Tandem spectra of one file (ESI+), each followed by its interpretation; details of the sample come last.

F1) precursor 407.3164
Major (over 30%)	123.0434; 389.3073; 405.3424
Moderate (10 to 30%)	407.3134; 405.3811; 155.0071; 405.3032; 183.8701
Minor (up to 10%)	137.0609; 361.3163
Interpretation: Ion formula probably C25H43O4+. (p = 0.82). RT 9.2 min.
Peak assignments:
  m/z 407.3134 precursor
  m/z 389.3073 C25H41O3+ (loss of H2O)
  m/z 137.0609 C8H9O2+
  m/z 123.0434 C7H7O2+

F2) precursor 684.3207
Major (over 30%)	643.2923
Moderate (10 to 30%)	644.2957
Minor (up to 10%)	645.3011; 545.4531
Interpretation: Formula candidates: C33H50NO14+ 0.11. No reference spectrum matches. RT 11.8 min.

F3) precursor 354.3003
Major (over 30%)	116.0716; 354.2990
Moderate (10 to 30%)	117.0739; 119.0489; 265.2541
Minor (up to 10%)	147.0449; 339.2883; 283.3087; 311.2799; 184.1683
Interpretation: Ion C21H40NO3+, likely [M+H]+ of C21H39NO3; structure open. (p = 0.73). RT 9.7 min.
Peak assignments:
  m/z 354.2990 precursor
  m/z 265.2541 C18H33O+ (loss of C3H7NO2)
  m/z 184.1683 C11H22NO+
  m/z 119.0489 C8H7O+
  m/z 116.0716 C5H10NO2+

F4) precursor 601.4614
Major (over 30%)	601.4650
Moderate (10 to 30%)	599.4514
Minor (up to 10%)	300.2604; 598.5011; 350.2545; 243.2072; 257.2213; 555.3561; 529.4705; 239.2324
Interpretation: No confident formula. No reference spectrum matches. RT 11.7 min.

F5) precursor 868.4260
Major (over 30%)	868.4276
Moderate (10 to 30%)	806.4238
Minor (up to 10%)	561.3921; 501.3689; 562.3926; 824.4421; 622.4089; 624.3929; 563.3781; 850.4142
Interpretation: Neutral losses: H2O to 850.4142, CO2 to 824.4421. No confident formula. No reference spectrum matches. RT 10.7 min.

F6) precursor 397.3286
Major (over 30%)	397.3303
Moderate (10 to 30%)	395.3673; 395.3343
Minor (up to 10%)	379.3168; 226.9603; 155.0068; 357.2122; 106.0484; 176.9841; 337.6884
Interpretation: Neutral losses: H2O to 379.3168. Fragments with one fitting formula: 106.0484 C3H8NO3+. No confident formula. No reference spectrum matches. RT 10.9 min.

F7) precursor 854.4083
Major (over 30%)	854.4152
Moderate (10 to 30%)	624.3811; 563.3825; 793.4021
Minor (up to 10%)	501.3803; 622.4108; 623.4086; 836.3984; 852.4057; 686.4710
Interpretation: Neutral losses: H2O to 836.3984. No confident formula. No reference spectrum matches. RT 12.6 min.

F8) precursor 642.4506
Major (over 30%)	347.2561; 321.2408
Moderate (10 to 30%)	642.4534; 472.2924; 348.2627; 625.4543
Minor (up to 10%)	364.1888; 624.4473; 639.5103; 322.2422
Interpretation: Formula candidates: C42H60NO4+ 0.17. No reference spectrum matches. RT 12.0 min.

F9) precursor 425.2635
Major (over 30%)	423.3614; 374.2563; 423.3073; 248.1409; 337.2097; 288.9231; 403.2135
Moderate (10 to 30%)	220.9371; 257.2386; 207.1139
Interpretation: Ion formula probably C20H42O7P+. This scan alone may not settle the call. Much of the strong signal is not assigned to this ion. RT 9.1 min.

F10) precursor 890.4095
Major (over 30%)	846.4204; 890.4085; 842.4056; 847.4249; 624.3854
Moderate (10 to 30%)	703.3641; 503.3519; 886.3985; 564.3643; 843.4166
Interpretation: Neutral losses: CO2 to 846.4204, CH4S to 842.4056. No confident formula. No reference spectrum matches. RT 9.7 min.

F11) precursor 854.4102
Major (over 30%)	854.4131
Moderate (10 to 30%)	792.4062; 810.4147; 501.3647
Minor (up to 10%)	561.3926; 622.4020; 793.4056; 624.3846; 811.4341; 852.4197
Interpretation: Neutral losses: CO2 to 810.4147. No confident formula. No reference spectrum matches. RT 9.9 min.

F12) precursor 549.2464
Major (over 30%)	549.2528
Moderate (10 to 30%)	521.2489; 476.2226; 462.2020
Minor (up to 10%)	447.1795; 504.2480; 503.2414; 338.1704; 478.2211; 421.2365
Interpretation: Neutral losses: CO to 521.2489, CH2O2 to 503.2414. Formula candidates: C24H41N2O10S+ 0.10. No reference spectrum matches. RT 10.3 min.

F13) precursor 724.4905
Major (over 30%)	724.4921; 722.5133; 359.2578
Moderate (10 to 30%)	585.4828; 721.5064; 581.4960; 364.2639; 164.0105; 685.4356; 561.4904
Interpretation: Ion formula probably C38H72NNaO8P+. Another ion of the same compound would help confirm this. (p = 0.64). RT 12.8 min.

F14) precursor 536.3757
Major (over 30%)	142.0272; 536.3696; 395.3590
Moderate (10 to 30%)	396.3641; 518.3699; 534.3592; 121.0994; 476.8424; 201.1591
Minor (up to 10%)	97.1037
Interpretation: Ion formula probably C27H55NO7P+. This scan alone may not settle the call. RT 9.4 min.

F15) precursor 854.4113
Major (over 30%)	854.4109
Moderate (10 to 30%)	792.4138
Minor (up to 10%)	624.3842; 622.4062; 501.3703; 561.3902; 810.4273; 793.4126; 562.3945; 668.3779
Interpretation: Neutral losses: CO2 to 810.4273. No confident formula. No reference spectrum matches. RT 9.3 min.

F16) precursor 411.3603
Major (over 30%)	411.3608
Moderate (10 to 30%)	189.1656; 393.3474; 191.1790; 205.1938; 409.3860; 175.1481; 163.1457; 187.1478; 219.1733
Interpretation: Ion formula probably C29H47O+. (p = 0.79). RT 9.7 min.
Peak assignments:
  m/z 411.3608 precursor
  m/z 393.3474 C29H45+ (loss of H2O)
  m/z 219.1733 C15H23O+
  m/z 205.1938 C15H25+
  m/z 191.1790 C14H23+
  m/z 189.1656 C14H21+
  m/z 187.1478 C14H19+
  m/z 175.1481 C13H19+

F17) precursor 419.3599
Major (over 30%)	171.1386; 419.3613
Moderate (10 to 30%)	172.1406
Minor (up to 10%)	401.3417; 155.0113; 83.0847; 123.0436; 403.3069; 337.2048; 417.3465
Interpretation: Fragments with one fitting formula: 83.0847 C6H11+. Formula candidates: C26H47N2O2+ 0.11. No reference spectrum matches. RT 9.9 min.

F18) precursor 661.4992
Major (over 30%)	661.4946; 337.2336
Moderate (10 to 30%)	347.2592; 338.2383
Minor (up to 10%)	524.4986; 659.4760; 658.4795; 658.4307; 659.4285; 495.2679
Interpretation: No confident formula. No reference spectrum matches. RT 10.8 min.

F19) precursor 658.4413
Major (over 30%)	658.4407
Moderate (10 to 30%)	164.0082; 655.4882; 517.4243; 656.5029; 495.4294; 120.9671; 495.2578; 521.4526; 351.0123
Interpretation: Ion formula probably C33H66NNaO8P+. (p = 0.58). RT 11.9 min.
Peak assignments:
  m/z 658.4407 precursor
  m/z 521.4526 C31H62NaO4+
  m/z 517.4243 C31H58NaO4+
  m/z 164.0082 C2H8NNaO4P+
  m/z 120.9671 C2H2O4P+

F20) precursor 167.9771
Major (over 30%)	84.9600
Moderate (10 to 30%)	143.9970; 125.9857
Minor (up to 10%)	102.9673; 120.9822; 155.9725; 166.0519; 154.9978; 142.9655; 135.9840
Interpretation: Reads as inorganic or metal-containing ion. (p = 0.80). RT 15.0 min.

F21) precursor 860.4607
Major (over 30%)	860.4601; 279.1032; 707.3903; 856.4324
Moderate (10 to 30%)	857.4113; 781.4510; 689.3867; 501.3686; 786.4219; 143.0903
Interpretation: No confident formula. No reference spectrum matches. RT 10.0 min.

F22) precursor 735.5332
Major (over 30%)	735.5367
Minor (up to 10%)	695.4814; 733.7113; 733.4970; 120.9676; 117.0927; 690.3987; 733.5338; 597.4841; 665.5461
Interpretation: Ion formula probably C43H76O7P+. Another ion of the same compound would help confirm this. RT 13.9 min.

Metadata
Species: Mus musculus
Acquired on: maXis
Run details: extract: ethanol-water (9:1); health: NASH, HCC; method: reverse phase C18, ESI positive, maXis Impact HD; antibiotics: none; treatment: normal chow diet; strain: C57Bl/6; time: 6 months; material: feces
Project: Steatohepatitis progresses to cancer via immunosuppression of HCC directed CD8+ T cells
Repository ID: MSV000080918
